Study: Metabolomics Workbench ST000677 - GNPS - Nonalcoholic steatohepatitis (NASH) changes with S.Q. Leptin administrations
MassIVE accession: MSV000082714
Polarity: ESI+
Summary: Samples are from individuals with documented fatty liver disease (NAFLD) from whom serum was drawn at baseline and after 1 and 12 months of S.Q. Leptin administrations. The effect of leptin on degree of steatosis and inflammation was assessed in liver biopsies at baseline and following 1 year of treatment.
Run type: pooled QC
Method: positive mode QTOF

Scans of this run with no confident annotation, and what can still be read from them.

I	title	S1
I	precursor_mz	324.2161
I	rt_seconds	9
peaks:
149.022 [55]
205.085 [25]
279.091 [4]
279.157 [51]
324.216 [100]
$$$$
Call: Mass differences fit C2H7N to 279.157. Tentative formulas, best first: C18H30NO4+ (46% of fragment height). Assuming C18H30NO4+: peaks explained: 279.157 C16H23O4+, 149.022 C8H5O3+. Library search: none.

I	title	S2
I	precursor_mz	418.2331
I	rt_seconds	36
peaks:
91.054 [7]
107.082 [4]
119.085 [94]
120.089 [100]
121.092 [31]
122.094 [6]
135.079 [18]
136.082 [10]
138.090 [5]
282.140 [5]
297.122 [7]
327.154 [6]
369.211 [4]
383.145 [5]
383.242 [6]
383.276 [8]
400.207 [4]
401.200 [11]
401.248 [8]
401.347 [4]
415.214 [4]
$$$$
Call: Low-mass fragments fit 119.085 C9H11+, 91.054 C7H7+. Formula: undetermined. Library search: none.

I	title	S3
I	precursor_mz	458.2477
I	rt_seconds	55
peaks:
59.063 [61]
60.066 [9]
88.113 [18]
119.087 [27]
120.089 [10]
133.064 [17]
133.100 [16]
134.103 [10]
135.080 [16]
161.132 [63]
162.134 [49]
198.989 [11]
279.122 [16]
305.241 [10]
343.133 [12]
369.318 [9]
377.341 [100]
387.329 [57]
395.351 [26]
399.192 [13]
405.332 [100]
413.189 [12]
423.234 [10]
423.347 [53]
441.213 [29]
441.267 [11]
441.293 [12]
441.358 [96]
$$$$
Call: Mass differences fit C2H7N to 413.189. Low-mass fragments fit 161.132 C12H17+, 88.113 C5H14N+. Formula: undetermined. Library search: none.

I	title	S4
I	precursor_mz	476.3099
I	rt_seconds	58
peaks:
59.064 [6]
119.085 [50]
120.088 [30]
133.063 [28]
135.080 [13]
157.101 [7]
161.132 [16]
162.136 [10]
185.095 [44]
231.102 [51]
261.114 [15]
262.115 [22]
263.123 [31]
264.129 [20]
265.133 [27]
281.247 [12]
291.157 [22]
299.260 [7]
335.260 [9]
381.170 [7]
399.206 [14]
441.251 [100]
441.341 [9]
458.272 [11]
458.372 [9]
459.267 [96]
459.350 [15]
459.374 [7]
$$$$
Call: Low-mass fragments fit 161.132 C12H17+, 157.101 C12H13+, 119.085 C9H11+. Formula: undetermined. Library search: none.

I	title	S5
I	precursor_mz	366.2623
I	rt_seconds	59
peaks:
88.113 [100] <C5H14N+>
366.264 [32] <C21H36NO4+ (precursor)>
$$$$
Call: Tentative composition C21H36NO4+. Confidence 0.85.
Possible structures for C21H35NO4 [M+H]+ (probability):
CCCCCCCCCCCCNC(Cc1ccc(O)c(O)c1)C(=O)O, p=5%
none of these, p=95%

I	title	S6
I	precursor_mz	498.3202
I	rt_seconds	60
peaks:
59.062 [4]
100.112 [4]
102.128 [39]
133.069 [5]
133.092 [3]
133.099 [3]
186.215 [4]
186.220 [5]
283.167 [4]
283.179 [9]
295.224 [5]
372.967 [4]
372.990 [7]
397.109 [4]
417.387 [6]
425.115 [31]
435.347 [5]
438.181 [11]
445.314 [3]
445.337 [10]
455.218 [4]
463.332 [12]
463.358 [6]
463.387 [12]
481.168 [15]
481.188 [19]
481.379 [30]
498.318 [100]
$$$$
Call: Low-mass fragments fit 102.128 C6H16N+, 100.112 C6H14N+. Formula: undetermined. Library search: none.

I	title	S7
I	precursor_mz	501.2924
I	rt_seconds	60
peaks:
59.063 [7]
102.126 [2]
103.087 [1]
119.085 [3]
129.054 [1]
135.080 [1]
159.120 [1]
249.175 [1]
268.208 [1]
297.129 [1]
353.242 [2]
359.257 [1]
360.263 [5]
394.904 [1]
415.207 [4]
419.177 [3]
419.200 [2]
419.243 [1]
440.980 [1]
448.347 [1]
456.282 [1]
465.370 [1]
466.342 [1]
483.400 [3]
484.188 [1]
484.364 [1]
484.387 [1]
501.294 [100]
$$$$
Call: Low-mass fragments fit 119.085 C9H11+, 103.087 C4H11N2O+. Formula: undetermined. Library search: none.

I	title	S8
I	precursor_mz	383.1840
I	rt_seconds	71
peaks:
131.088 [4]
133.064 [33] <C9H9O+>
159.119 [10]
231.100 [15] <C14H15O3+>
249.110 [37]
301.142 [100] <C18H21O4+>
322.990 [5]
365.312 [10]
365.324 [7]
366.308 [6]
383.188 [29] <C23H27O5+ (precursor)>
$$$$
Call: Tentative composition C23H27O5+. This ion alone may not settle the call. Confidence 0.62.

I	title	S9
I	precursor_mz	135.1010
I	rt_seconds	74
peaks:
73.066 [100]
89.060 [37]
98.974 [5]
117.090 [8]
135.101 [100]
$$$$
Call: Tentative composition C6H15O3+. This spectrum alone may not be enough to confirm it.

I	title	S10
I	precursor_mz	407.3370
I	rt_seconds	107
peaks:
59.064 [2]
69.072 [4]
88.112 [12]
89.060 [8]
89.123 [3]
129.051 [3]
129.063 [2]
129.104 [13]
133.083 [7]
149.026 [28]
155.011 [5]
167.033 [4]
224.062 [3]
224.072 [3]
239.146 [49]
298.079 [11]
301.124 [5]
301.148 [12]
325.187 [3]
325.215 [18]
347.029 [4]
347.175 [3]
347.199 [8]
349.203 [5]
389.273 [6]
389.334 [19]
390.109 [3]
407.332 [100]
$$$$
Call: Low-mass fragments fit 89.060 C4H9O2+, 88.112 C5H14N+. Commonly read as 89.060 (polyethylene glycol unit), though other structures fit. Formula: undetermined. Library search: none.

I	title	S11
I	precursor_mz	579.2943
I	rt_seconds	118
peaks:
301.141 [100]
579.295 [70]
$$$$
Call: Composition C32H44NaO8+; not identified further. This scan alone may not settle the call. Confidence 0.93.

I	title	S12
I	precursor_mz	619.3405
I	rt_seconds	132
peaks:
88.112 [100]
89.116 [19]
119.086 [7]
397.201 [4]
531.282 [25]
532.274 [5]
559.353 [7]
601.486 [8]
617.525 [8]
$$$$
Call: Low-mass fragments fit 119.086 C9H11+, 88.112 C5H14N+. Formula: undetermined. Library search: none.

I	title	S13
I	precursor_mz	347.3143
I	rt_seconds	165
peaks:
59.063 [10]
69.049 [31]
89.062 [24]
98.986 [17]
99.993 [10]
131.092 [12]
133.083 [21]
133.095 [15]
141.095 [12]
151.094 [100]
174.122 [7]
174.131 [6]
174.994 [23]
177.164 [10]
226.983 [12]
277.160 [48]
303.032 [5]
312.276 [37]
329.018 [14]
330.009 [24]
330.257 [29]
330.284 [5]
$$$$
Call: Tentative composition C20H43O4+. This scan alone may not settle the call.

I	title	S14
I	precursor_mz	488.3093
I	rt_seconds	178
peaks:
97.074 [3]
209.077 [2]
427.246 [6]
427.265 [7]
445.272 [43] <C21H43NaO6P+>
445.302 [3] <C22H47NaO5P+>
453.360 [2]
488.309 [100] <C23H48NNaO6P+ (precursor)>
$$$$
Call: Ion C23H48NNaO6P+, likely [M+Na]+ of C23H48NO6P; structure open. Likely class: Glycerophospholipids. Confidence 0.94.

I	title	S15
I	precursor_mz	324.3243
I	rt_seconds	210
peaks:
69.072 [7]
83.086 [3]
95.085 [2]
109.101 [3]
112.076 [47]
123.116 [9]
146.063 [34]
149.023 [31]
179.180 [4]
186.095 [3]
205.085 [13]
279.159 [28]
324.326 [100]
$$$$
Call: Low-mass fragments fit 123.116 C9H15+, 109.101 C8H13+, 83.086 C6H11+. Formula: undetermined. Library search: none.

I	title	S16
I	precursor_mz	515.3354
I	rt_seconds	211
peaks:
125.106 [5]
231.098 [1] <C12H16NaO3+>
301.140 [5] <C16H22NaO4+>
389.284 [1]
413.268 [8]
414.252 [3]
414.289 [2]
453.323 [3] <C26H45O6+>
453.340 [12]
455.221 [4]
455.310 [6] <C27H44NaO4+>
471.346 [32] <C28H48NaO4+>
480.374 [2]
498.333 [2]
515.335 [100] <C29H48NaO6+ (precursor)>
$$$$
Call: Tentative composition C29H48NaO6+. Confidence 0.68.

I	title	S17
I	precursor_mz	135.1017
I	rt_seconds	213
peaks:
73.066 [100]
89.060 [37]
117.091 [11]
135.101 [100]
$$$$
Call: Composition C6H15O3+; not identified further.

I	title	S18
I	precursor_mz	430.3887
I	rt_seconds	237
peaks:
88.111 [1]
98.098 [1]
116.105 [1]
149.023 [1]
156.136 [1]
165.091 [1] <C10H13O2+>
174.148 [4] <C9H20NO2+>
297.278 [16] <C19H37O2+>
311.296 [2] <C20H39O2+>
335.329 [1] <C23H43O+>
342.014 [3]
359.372 [1]
377.348 [1]
377.375 [1]
377.392 [1]
395.344 [1]
395.389 [10]
412.369 [1]
413.358 [1]
430.386 [100] <C25H52NO4+ (precursor)>
$$$$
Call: Tentative composition C25H52NO4+. Confidence 0.78.

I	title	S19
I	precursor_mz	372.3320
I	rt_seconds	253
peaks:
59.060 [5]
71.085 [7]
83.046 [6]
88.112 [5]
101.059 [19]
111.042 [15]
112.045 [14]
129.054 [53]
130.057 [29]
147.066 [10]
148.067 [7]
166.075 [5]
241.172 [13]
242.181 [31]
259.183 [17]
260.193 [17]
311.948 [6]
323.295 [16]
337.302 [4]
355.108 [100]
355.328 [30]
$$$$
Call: Low-mass fragments fit 88.112 C5H14N+, 71.085 C5H11+, 59.060 C2H7N2+. Formula: undetermined. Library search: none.
